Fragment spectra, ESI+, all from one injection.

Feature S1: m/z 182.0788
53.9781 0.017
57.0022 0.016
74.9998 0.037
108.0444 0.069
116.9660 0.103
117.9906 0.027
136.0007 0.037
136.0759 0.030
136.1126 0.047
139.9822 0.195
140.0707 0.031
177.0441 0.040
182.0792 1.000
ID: Fragments with one fitting formula: 140.0707 C7H10NO2+, 108.0444 C6H6NO+. No confident formula. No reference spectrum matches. Elutes at 473 s.

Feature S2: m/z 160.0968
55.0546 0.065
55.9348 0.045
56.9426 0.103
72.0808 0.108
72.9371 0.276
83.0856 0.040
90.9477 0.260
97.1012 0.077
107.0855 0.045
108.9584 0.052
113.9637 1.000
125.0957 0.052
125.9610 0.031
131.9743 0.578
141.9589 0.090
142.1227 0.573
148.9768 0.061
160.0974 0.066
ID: The ion is C7H14NO3+. A better scan would help confirm this. Much of the strong signal is not assigned to this ion. Elutes at 473 s.

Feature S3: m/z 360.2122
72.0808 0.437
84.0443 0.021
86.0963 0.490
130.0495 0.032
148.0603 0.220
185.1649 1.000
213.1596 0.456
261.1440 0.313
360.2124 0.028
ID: [M+H]+ of C16H29N3O6; a weak lead is Ile-Val-Glu, CCC(C)C(N)C(=O)NC(C(=O)NC(CCC(=O)O)C(=O)O)C(C)C or something close to it. (p = 0.51). Elutes at 474 s.
Peak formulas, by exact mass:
72.0808 C4H10N+
86.0963 C5H12N+
148.0603 C5H10NO4+
185.1649 C10H21N2O+
213.1596 C11H21N2O2+
261.1440 C11H21N2O5+ (loss of C5H9NO)
360.2124 C16H30N3O6+ precursor
Candidates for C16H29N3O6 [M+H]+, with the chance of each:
Leu-Val-Glu, CC(C)CC(N)C(=O)NC(C(=O)NC(CCC(=O)O)C(=O)O)C(C)C (0.18)
Ile-Val-Glu, CCC(C)C(N)C(=O)NC(C(=O)NC(CCC(=O)O)C(=O)O)C(C)C (0.09)
Val-Leu-Glu, CC(C)CC(NC(=O)C(N)C(C)C)C(=O)NC(CCC(=O)O)C(=O)O (0.04)
other (0.69)

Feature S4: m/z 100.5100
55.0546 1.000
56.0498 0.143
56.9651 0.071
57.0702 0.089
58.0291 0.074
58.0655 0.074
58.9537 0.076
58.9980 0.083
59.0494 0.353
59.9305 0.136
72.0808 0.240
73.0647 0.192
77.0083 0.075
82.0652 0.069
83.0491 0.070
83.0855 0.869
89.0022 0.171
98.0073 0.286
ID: No confident formula. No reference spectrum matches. Elutes at 474 s.

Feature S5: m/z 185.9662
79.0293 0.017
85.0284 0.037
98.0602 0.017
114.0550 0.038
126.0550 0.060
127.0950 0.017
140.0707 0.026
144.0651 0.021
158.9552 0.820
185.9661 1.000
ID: Best ion formula, uncertain: C5H5BrN3+. (p = 0.56). Elutes at 475 s.
Peak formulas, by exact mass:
158.9552 C4H4BrN2+ (loss of HCN)
185.9661 C5H5BrN3+ precursor

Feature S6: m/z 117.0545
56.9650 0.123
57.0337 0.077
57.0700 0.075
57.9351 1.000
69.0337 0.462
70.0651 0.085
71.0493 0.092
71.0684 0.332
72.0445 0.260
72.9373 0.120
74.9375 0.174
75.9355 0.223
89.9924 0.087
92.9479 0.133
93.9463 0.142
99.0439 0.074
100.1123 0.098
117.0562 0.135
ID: C5H9O3+; most likely C5H8O3 as [M+H]+. No structure assigned. Elutes at 475 s.

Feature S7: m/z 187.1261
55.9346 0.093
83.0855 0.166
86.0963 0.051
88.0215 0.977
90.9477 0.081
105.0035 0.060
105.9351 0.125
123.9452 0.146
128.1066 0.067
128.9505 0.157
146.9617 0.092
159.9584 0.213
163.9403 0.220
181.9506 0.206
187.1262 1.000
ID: Tentatively 3-cyclohexyl-1,1-dimethylthiourea, CN(C)C(=S)NC1CCCCC1 (C9H18N2S, [M+H]+). A better scan would help confirm this. (p = 0.53). Elutes at 475 s.
Peak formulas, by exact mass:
83.0855 C6H11+
86.0963 C5H12N+
88.0215 C3H6NS+ (loss of C6H13N)
187.1262 C9H19N2S+ precursor
Candidates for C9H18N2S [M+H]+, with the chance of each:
3-cyclohexyl-1,1-dimethylthiourea, CN(C)C(=S)NC1CCCCC1 (0.53)
other (0.47)

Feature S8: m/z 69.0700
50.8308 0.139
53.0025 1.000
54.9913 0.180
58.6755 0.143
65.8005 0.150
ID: Best ion formula, uncertain: C5H9+. A better scan would help confirm this. Elutes at 476 s.

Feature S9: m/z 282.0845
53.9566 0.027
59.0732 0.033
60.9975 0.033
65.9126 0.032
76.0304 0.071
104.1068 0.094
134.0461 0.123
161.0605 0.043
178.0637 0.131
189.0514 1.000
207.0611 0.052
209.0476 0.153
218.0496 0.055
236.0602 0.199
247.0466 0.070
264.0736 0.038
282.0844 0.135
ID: Fragments with one fitting formula: 134.0461 C5H4N5+, 104.1068 C5H14NO+. No confident formula. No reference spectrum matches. Elutes at 476 s.

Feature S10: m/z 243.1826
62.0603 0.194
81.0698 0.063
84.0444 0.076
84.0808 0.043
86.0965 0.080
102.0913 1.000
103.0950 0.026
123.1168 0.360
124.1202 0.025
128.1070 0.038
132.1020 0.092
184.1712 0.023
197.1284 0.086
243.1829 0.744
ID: Fragments with one fitting formula: 132.1020 C6H14NO2+, 123.1168 C9H15+, 102.0913 C5H12NO+, 86.0965 C5H12N+, 84.0444 C4H6NO+, 81.0698 C6H9+, 62.0603 C2H8NO+. No confident formula. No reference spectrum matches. Elutes at 476 s.

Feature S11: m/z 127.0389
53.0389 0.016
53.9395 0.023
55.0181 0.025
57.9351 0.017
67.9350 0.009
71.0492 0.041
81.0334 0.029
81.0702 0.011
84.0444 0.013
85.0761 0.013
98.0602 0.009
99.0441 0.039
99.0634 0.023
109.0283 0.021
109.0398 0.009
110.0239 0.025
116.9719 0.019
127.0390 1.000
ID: The ion is C6H7O3+. A better scan would help confirm this. (p = 0.98). Elutes at 477 s.
Peak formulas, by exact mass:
53.0389 C4H5+ (loss of C2H2O3)
55.0181 C3H3O+ (loss of C3H4O2)
71.0492 C4H7O+ (loss of C2O2)
81.0334 C5H5O+ (loss of CH2O2)
99.0441 C5H7O2+ (loss of CO)
109.0283 C6H5O2+ (loss of H2O)
127.0390 C6H7O3+ precursor

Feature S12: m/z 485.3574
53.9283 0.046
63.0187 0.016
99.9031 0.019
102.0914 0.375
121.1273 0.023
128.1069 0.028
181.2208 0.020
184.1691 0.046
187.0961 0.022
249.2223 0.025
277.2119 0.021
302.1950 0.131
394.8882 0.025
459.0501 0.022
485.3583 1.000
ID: Tentatively CC1(C)CC(OC(=O)CCC(=O)OC2CC(C)(C)N(CCO)C(C)(C)C2)CC(C)(C)N1CCO (C26H48N2O6, [M+H]+). (p = 0.68). Elutes at 477 s.
Peak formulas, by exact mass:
102.0914 C5H12NO+
128.1069 C7H14NO+
184.1691 C11H22NO+
187.0961 C9H15O4+
277.2119 C13H29N2O4+
302.1950 C15H28NO5+
485.3583 C26H49N2O6+ precursor
Candidates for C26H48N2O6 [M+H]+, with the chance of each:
CC1(C)CC(OC(=O)CCC(=O)OC2CC(C)(C)N(CCO)C(C)(C)C2)CC(C)(C)N1CCO (0.68)
CCON1C(C)(C)CC(OC(=O)CCC(=O)OC2CC(C)(C)N(OCC)C(C)(C)C2)CC1(C)C (0.04)
other (0.28)

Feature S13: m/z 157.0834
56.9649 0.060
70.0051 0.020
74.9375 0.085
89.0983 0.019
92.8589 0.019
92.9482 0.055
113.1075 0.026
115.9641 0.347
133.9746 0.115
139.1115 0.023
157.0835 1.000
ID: No confident formula. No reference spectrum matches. Elutes at 478 s.

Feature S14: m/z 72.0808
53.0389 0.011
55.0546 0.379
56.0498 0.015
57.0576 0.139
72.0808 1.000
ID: C4H10N+; most likely C4H9N as [M+H]+. No structure assigned. (p = 0.92). Elutes at 478 s.
Peak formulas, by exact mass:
55.0546 C4H7+ (loss of NH3)
72.0808 C4H10N+ precursor
Candidates, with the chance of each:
Pyrrolidine, C1CCNC1 as [M+H]+ (0.38)
1-amino-2-methylpropan-2-ol, CC(C)(O)CN as [M+H-H2O]+ (0.05)
other (0.57)

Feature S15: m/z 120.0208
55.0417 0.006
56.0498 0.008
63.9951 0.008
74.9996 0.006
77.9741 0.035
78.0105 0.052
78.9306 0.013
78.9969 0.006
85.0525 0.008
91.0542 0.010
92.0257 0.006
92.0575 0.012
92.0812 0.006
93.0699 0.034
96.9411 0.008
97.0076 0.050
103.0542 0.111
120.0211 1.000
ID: Best ion formula, uncertain: C5H7KN+. Another ion of the same compound would help confirm this. Elutes at 478 s.

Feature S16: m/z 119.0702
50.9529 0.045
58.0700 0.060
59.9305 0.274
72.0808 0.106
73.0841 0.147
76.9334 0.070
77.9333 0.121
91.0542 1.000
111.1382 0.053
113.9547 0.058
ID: Best ion formula, uncertain: C5H11O3+. Another ion of the same compound would help confirm this. Much of the strong signal is not assigned to this ion. Elutes at 479 s.

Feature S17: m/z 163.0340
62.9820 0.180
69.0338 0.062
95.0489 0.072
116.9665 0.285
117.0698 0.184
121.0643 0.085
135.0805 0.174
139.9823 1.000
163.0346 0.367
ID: Likely inorganic or metal-containing ion. (p = 0.80). Elutes at 479 s.

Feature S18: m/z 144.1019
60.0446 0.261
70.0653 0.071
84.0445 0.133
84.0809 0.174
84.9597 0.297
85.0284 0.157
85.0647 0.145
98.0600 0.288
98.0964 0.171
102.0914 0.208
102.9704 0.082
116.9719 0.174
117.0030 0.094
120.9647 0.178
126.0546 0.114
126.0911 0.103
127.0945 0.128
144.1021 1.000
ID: The ion is C7H14NO2+. (p = 0.98). Elutes at 479 s.
Peak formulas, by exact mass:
60.0446 C2H6NO+ (loss of C5H8O)
70.0653 C4H8N+ (loss of C3H6O2)
84.0445 C4H6NO+ (loss of C3H8O)
84.0809 C5H10N+ (loss of C2H4O2)
85.0284 C4H5O2+ (loss of C3H9N)
85.0647 C5H9O+ (loss of C2H5NO)
98.0600 C5H8NO+ (loss of C2H6O)
98.0964 C6H12N+ (loss of CH2O2)
102.0914 C5H12NO+ (loss of C2H2O)
126.0911 C7H12NO+ (loss of H2O)
144.1021 C7H14NO2+ precursor

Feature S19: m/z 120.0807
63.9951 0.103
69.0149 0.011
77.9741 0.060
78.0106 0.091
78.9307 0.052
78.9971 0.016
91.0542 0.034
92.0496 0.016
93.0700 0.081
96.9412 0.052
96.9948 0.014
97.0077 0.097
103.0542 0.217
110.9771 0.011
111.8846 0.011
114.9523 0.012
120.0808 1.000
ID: The ion is C8H10N+. Elutes at 480 s.

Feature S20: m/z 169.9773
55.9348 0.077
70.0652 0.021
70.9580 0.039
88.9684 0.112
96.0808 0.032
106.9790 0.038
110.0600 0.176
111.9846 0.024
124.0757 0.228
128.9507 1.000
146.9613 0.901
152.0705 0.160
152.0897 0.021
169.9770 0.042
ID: Reads as iron adduct ion (FeC4H6N2O2+). (p = 0.73). Elutes at 480 s.

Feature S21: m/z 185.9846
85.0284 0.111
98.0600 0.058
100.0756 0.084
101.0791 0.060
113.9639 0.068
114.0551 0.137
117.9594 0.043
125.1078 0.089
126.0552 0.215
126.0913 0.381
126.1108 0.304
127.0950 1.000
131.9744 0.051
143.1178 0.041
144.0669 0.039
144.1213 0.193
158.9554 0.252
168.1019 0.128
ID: No confident formula. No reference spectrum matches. Elutes at 480 s.

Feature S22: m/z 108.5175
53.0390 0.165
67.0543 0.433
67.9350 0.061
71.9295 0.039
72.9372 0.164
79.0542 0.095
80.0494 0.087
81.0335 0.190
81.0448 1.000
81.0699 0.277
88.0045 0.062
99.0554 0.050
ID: No confident formula. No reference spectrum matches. Elutes at 480 s.

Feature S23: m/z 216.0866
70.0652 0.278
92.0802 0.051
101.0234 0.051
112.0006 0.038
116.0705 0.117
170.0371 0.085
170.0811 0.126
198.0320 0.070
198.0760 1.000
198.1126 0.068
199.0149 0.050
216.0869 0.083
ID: Likely Succinyl-L-proline, O=C(O)CCC(=O)N1CCCC1C(=O)O (C9H13NO5, [M+H]+). (p = 0.75). Elutes at 481 s.
Peak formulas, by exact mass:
70.0652 C4H8N+ pyrrolinium (proline/pyrrolidine immonium)
101.0234 C4H5O3+ (piece *C(=O)CCC(=O)O)
116.0705 C5H10NO2+ (piece *N1CCCC1C(=O)O)
170.0811 C8H12NO3+ (loss of CH2O2)
198.0760 C9H12NO4+ (loss of H2O)
216.0869 C9H14NO5+ precursor
Candidates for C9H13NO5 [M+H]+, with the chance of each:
Succinyl-L-proline, O=C(O)CCC(=O)N1CCCC1C(=O)O (0.75)
other (0.25)

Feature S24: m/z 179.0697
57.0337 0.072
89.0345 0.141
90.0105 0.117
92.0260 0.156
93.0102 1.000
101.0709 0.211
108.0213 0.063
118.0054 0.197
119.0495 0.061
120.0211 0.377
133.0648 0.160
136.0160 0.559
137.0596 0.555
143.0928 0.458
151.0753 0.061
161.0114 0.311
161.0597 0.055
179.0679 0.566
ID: C10H11O3+; most likely C10H10O3 as [M+H]+. No structure assigned. Elutes at 481 s.

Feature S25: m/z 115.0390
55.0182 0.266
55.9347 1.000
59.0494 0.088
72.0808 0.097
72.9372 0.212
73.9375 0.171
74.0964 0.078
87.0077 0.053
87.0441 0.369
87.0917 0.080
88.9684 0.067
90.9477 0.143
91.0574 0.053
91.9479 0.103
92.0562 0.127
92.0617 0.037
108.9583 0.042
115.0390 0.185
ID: The ion is C5H7O3+. A better scan would help confirm this. Much of the strong signal is not assigned to this ion. Elutes at 482 s.

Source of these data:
Sample origin: Homo sapiens
Preparation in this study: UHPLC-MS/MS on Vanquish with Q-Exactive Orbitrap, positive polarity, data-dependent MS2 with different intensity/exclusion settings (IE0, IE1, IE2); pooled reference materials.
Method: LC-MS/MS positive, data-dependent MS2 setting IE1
Material: cord serum
Title: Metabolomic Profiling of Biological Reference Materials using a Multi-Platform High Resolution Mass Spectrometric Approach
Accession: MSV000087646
